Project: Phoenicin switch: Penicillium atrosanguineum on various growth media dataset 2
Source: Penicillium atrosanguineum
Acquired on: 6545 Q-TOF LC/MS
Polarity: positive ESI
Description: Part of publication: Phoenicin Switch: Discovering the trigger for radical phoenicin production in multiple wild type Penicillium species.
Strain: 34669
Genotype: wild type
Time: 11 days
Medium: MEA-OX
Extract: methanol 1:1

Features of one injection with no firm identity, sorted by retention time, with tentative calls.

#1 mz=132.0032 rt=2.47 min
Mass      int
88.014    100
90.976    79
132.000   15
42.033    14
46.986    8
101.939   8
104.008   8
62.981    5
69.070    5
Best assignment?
Likely inorganic or metal-containing ion. This scan alone may not settle the call. Estimated probability 0.78.

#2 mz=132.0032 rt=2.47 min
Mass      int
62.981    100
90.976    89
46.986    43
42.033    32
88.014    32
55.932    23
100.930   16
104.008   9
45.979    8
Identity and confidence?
Likely inorganic or metal-containing ion. Estimated probability 0.80.

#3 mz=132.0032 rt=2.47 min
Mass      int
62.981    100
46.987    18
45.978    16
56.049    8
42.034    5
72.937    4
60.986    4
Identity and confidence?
Likely inorganic or metal-containing ion. Estimated probability 0.80.

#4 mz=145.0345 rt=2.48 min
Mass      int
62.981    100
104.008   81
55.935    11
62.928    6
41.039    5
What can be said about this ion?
Likely inorganic or metal-containing ion. This scan alone may not settle the call. Estimated probability 0.68.

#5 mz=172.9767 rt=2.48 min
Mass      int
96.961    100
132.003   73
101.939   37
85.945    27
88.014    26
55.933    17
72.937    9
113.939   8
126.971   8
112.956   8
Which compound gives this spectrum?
Likely inorganic or metal-containing ion. Estimated probability 0.80.

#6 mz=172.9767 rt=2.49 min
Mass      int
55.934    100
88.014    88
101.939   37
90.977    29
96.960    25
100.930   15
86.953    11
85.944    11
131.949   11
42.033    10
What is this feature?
Likely inorganic or metal-containing ion. Estimated probability 0.80.

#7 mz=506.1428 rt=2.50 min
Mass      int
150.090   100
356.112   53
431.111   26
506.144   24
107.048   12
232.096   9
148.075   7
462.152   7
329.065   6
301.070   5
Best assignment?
Tentative composition C27H24NO9+. Estimated probability 0.61.
Assigned peaks: m/z 107.048 C7H7O+ | m/z 148.075 C9H10NO+ | m/z 150.090 C9H12NO+ | m/z 232.096 C13H14NO3+ | m/z 301.070 C16H13O6+ | m/z 329.065 C17H13O7+ (loss of C10H11NO2) | m/z 356.112 C19H18NO6+ (loss of C8H6O3) | m/z 431.111 C25H19O7+ (loss of C2H5NO2) | m/z 462.152 C26H24NO7+ (loss of CO2) | m/z 506.144 precursor

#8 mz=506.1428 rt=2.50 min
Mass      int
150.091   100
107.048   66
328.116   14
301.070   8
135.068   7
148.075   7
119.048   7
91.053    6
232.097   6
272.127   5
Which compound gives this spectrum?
Formula candidates: C27H24NO9+ (100% of fragment height). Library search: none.

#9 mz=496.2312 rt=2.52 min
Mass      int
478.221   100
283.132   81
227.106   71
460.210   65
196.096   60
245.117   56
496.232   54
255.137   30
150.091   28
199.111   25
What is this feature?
Tentative composition C28H34NO7+. This ion alone may not settle the call. Estimated probability 0.62.
Assigned peaks: m/z 150.091 C9H12NO+ | m/z 196.096 C10H14NO3+ | m/z 199.111 C14H15O+ | m/z 227.106 C15H15O2+ | m/z 245.117 C15H17O3+ | m/z 255.137 C17H19O2+ | m/z 283.132 C18H19O3+ | m/z 460.210 C28H30NO5+ (loss of 2 H2O) | m/z 478.221 C28H32NO6+ (loss of H2O) | m/z 496.232 precursor

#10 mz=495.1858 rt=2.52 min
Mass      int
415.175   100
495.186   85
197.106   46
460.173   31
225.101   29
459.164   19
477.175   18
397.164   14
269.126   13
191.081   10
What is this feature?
Tentative composition C25H27N4O7+. This ion alone may not settle the call. Estimated probability 0.84.
Assigned peaks: m/z 191.081 C10H11N2O2+ | m/z 197.106 C13H13N2+ | m/z 225.101 C14H13N2O+ | m/z 459.164 C25H23N4O5+ (loss of 2 H2O) | m/z 477.175 C25H25N4O6+ (loss of H2O) | m/z 495.186 precursor

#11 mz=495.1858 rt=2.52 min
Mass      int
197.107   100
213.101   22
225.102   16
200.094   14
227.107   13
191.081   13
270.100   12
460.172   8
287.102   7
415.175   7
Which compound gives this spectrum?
Tentative composition C25H27N4O7+. This ion alone may not settle the call. Estimated probability 0.87.
Assigned peaks: m/z 191.081 C10H11N2O2+ | m/z 197.107 C13H13N2+ | m/z 213.101 C13H13N2O+ | m/z 225.102 C14H13N2O+ | m/z 227.107 C15H15O2+ | m/z 270.100 C18H12N3+ | m/z 287.102 C15H15N2O4+

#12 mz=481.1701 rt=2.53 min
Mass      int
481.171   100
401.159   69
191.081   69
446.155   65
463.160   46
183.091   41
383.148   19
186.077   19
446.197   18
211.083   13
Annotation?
Likely formula C24H24N4O7 ([M+H]+, ion C24H25N4O7+). Estimated probability 0.90.
Assigned peaks: m/z 183.091 C12H11N2+ | m/z 186.077 C8H12NO4+ | m/z 191.081 C10H11N2O2+ | m/z 463.160 C24H23N4O6+ (loss of H2O) | m/z 481.171 precursor
Possible structures for C24H24N4O7 [M+H]+ (probability): CC(O)c1nc2ccccc2c(=O)n1C(CC1(O)c2ccccc2N2C(=O)C(C)N(O)C21)C(=O)O (in silico) (0.10) | something else (0.90)

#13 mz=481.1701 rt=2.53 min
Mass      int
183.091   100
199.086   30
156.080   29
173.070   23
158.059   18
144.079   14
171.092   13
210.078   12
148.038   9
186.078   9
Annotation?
Probably not a sample metabolite as such: calcium adduct ion, CaC14H36N3O10Cl+. Estimated probability 0.55.

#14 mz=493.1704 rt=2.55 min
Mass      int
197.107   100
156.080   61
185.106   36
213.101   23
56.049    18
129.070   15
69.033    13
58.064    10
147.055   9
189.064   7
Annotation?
Fragments with one fitting formula: 58.064 C3H8N+, 56.049 C3H6N+. No confident formula. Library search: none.

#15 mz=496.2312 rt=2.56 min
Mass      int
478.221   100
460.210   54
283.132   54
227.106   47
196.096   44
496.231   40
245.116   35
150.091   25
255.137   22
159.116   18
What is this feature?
Tentative composition C28H34NO7+. This ion alone may not settle the call. Estimated probability 0.72.
Assigned peaks: m/z 150.091 C9H12NO+ | m/z 159.116 C12H15+ | m/z 196.096 C10H14NO3+ | m/z 227.106 C15H15O2+ | m/z 245.116 C15H17O3+ | m/z 255.137 C17H19O2+ | m/z 283.132 C18H19O3+ | m/z 460.210 C28H30NO5+ (loss of 2 H2O) | m/z 478.221 C28H32NO6+ (loss of H2O) | m/z 496.231 precursor

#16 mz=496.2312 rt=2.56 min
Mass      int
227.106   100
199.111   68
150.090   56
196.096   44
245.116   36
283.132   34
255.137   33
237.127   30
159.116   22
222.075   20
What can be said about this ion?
Tentative composition C28H34NO7+. This ion alone may not settle the call. Estimated probability 0.77.
Assigned peaks: m/z 150.090 C9H12NO+ | m/z 159.116 C12H15+ | m/z 196.096 C10H14NO3+ | m/z 199.111 C14H15O+ | m/z 222.075 C11H12NO4+ | m/z 227.106 C15H15O2+ | m/z 237.127 C17H17O+ | m/z 245.116 C15H17O3+ | m/z 255.137 C17H19O2+ | m/z 283.132 C18H19O3+

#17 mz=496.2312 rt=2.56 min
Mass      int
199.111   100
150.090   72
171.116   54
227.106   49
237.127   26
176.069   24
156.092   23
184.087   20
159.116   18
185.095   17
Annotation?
Tentative composition C28H34NO7+. This ion alone may not settle the call. Estimated probability 0.65.
Assigned peaks: m/z 150.090 C9H12NO+ | m/z 159.116 C12H15+ | m/z 171.116 C13H15+ | m/z 176.069 C10H10NO2+ | m/z 185.095 C13H13O+ | m/z 199.111 C14H15O+ | m/z 227.106 C15H15O2+ | m/z 237.127 C17H17O+

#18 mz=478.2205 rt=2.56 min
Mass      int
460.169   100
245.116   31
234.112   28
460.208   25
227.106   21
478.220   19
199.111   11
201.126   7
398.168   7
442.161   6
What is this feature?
Tentative composition C28H32NO6+. Estimated probability 0.79.
Assigned peaks: m/z 199.111 C14H15O+ | m/z 201.126 C14H17O+ | m/z 227.106 C15H15O2+ | m/z 234.112 C13H16NO3+ | m/z 245.116 C15H17O3+ | m/z 460.208 C28H30NO5+ (loss of H2O) | m/z 478.220 precursor

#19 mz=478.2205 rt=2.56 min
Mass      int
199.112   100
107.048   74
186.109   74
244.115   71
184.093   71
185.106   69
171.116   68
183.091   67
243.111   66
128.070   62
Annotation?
Likely formula C28H31NO6 ([M+H]+, ion C28H32NO6+). This scan alone may not settle the call. Estimated probability 0.74.
Assigned peaks: m/z 107.048 C7H7O+ | m/z 128.070 C6H10NO2+ | m/z 171.116 C13H15+ | m/z 199.112 C14H15O+ | m/z 244.115 C11H18NO5+

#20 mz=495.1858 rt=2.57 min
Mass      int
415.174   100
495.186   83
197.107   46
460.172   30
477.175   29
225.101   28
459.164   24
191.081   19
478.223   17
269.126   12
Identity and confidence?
Likely formula C25H26N4O7 ([M+H]+, ion C25H27N4O7+). Estimated probability 0.82.
Assigned peaks: m/z 191.081 C10H11N2O2+ | m/z 197.107 C13H13N2+ | m/z 225.101 C14H13N2O+ | m/z 459.164 C25H23N4O5+ (loss of 2 H2O) | m/z 477.175 C25H25N4O6+ (loss of H2O) | m/z 495.186 precursor

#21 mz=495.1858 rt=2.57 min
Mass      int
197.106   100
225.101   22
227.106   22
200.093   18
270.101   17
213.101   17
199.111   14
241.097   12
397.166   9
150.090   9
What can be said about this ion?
Likely formula C25H26N4O7 ([M+H]+, ion C25H27N4O7+). This scan alone may not settle the call. Estimated probability 0.77.
Assigned peaks: m/z 150.090 C9H12NO+ | m/z 197.106 C13H13N2+ | m/z 200.093 C9H14NO4+ | m/z 213.101 C13H13N2O+ | m/z 225.101 C14H13N2O+ | m/z 227.106 C15H15O2+ | m/z 241.097 C14H13N2O2+ | m/z 270.101 C18H12N3+

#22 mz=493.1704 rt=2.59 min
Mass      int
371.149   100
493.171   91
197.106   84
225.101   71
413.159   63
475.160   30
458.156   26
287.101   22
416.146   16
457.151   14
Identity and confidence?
Neutral losses: H2O to 475.160, 2 H2O to 457.151. Formula candidates: C25H25N4O7+ (100% of fragment height); C23H30N2O8P+ (100% of fragment height). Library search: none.

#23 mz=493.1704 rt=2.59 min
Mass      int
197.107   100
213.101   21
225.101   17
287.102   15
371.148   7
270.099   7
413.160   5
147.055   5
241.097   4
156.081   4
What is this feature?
Formula candidates: C25H25N4O7+ (100% of fragment height). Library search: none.

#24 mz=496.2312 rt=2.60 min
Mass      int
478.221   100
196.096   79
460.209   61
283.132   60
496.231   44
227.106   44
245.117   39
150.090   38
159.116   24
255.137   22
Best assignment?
Tentative composition C28H34NO7+. This ion alone may not settle the call. Estimated probability 0.85.
Assigned peaks: m/z 150.090 C9H12NO+ | m/z 159.116 C12H15+ | m/z 196.096 C10H14NO3+ | m/z 227.106 C15H15O2+ | m/z 245.117 C15H17O3+ | m/z 255.137 C17H19O2+ | m/z 283.132 C18H19O3+ | m/z 460.209 C28H30NO5+ (loss of 2 H2O) | m/z 478.221 C28H32NO6+ (loss of H2O) | m/z 496.231 precursor

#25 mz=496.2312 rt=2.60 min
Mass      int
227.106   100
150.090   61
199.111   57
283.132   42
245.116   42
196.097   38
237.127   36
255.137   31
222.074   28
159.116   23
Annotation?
Tentative composition C28H34NO7+. This ion alone may not settle the call. Estimated probability 0.86.
Assigned peaks: m/z 150.090 C9H12NO+ | m/z 159.116 C12H15+ | m/z 196.097 C10H14NO3+ | m/z 199.111 C14H15O+ | m/z 222.074 C11H12NO4+ | m/z 227.106 C15H15O2+ | m/z 237.127 C17H17O+ | m/z 245.116 C15H17O3+ | m/z 255.137 C17H19O2+ | m/z 283.132 C18H19O3+

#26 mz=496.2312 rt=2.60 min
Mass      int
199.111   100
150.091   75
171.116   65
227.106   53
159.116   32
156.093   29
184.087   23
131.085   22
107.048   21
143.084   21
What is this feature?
Ion formula C28H34NO7+; adduct and structure open. This scan alone may not settle the call. Estimated probability 0.91.
Assigned peaks: m/z 107.048 C7H7O+ | m/z 131.085 C10H11+ | m/z 143.084 C11H11+ | m/z 150.091 C9H12NO+ | m/z 159.116 C12H15+ | m/z 171.116 C13H15+ | m/z 199.111 C14H15O+ | m/z 227.106 C15H15O2+

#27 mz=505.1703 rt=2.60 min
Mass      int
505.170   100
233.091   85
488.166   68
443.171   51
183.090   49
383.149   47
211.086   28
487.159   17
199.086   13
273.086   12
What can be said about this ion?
Neutral losses: H2O to 487.159. Formula candidates: C26H25N4O7+ (100% of fragment height). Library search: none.

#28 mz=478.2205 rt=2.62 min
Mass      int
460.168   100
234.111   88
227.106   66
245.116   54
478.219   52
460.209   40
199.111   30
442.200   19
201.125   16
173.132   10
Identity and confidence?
Tentative composition C28H32NO6+. Estimated probability 0.79.
Assigned peaks: m/z 173.132 C13H17+ | m/z 199.111 C14H15O+ | m/z 201.125 C14H17O+ | m/z 227.106 C15H15O2+ | m/z 234.111 C13H16NO3+ | m/z 245.116 C15H17O3+ | m/z 442.200 C28H28NO4+ (loss of 2 H2O) | m/z 460.209 C28H30NO5+ (loss of H2O) | m/z 478.219 precursor

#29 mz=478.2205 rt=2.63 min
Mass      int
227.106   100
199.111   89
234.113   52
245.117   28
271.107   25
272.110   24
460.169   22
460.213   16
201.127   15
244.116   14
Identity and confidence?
Tentative composition C28H32NO6+. Estimated probability 0.79.
Assigned peaks: m/z 199.111 C14H15O+ | m/z 201.127 C14H17O+ | m/z 227.106 C15H15O2+ | m/z 234.113 C13H16NO3+ | m/z 244.116 C11H18NO5+ | m/z 245.117 C15H17O3+ | m/z 272.110 C12H18NO6+ | m/z 460.213 C28H30NO5+ (loss of H2O)

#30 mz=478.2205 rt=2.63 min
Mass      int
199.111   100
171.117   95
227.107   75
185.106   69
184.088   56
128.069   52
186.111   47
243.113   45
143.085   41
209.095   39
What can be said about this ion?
Likely formula C28H31NO6 ([M+H]+, ion C28H32NO6+). This scan alone may not settle the call. Estimated probability 0.74.
Assigned peaks: m/z 128.069 C6H10NO2+ | m/z 143.085 C11H11+ | m/z 171.117 C13H15+ | m/z 186.111 C9H16NO3+ | m/z 199.111 C14H15O+ | m/z 209.095 C15H13O+ | m/z 227.107 C15H15O2+

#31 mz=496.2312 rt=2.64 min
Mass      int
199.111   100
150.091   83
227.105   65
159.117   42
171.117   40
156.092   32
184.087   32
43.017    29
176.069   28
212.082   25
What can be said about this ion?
Ion formula C28H34NO7+; adduct and structure open. This scan alone may not settle the call. Estimated probability 0.91.
Assigned peaks: m/z 43.017 C2H3O+ | m/z 150.091 C9H12NO+ | m/z 159.117 C12H15+ | m/z 171.117 C13H15+ | m/z 176.069 C10H10NO2+ | m/z 199.111 C14H15O+ | m/z 227.105 C15H15O2+

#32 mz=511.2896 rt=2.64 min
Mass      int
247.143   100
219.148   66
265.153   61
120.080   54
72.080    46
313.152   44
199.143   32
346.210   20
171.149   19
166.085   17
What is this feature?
Likely formula C28H38N4O5 ([M+H]+, ion C28H39N4O5+). This scan alone may not settle the call. Estimated probability 0.89.
Assigned peaks: m/z 72.080 C4H10N+ | m/z 120.080 C8H10N+ | m/z 166.085 C9H12NO2+ | m/z 171.149 C9H19N2O+ | m/z 199.143 C10H19N2O2+ | m/z 219.148 C13H19N2O+ | m/z 247.143 C14H19N2O2+ | m/z 265.153 C14H21N2O3+ | m/z 346.210 C19H28N3O3+ (loss of C9H11NO2)
Possible structures for C28H38N4O5 [M+H]+ (probability): Bilaid A, CC(C)C(NC(=O)C(N)Cc1ccccc1)C(=O)NC(C(=O)NC(Cc1ccccc1)C(=O)O)C(C)C (0.30) | CC(C)C(N)C(=O)NC(C(=O)NC(Cc1ccccc1)C(=O)NC(Cc1ccccc1)C(=O)O)C(C)C (in silico) (0.04) | something else (0.66)

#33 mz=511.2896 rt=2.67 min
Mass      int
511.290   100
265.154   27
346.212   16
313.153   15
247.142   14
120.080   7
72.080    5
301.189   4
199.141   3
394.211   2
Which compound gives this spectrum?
Likely formula C28H38N4O5 ([M+H]+, ion C28H39N4O5+). This scan alone may not settle the call. Estimated probability 0.89.
Assigned peaks: m/z 72.080 C4H10N+ | m/z 120.080 C8H10N+ | m/z 199.141 C10H19N2O2+ | m/z 265.154 C14H21N2O3+ | m/z 394.211 C23H28N3O3+ (loss of C5H11NO2) | m/z 511.290 precursor
Possible structures for C28H38N4O5 [M+H]+ (probability): Bilaid A, CC(C)C(NC(=O)C(N)Cc1ccccc1)C(=O)NC(C(=O)NC(Cc1ccccc1)C(=O)O)C(C)C (0.30) | CC(C)C(N)C(=O)NC(C(=O)NC(Cc1ccccc1)C(=O)NC(Cc1ccccc1)C(=O)O)C(C)C (in silico) (0.04) | something else (0.66)

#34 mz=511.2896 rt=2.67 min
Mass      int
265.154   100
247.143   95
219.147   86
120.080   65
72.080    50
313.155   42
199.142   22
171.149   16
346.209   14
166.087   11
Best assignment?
Likely formula C28H38N4O5 ([M+H]+, ion C28H39N4O5+). This scan alone may not settle the call. Estimated probability 0.89.
Assigned peaks: m/z 72.080 C4H10N+ | m/z 120.080 C8H10N+ | m/z 166.087 C9H12NO2+ | m/z 171.149 C9H19N2O+ | m/z 199.142 C10H19N2O2+ | m/z 219.147 C13H19N2O+ | m/z 247.143 C14H19N2O2+ | m/z 265.154 C14H21N2O3+ | m/z 313.155 C18H21N2O3+ (loss of C10H18N2O2) | m/z 346.209 C19H28N3O3+ (loss of C9H11NO2)
Possible structures for C28H38N4O5 [M+H]+ (probability): Bilaid A, CC(C)C(NC(=O)C(N)Cc1ccccc1)C(=O)NC(C(=O)NC(Cc1ccccc1)C(=O)O)C(C)C (0.30) | CC(C)C(N)C(=O)NC(C(=O)NC(Cc1ccccc1)C(=O)NC(Cc1ccccc1)C(=O)O)C(C)C (in silico) (0.04) | something else (0.66)
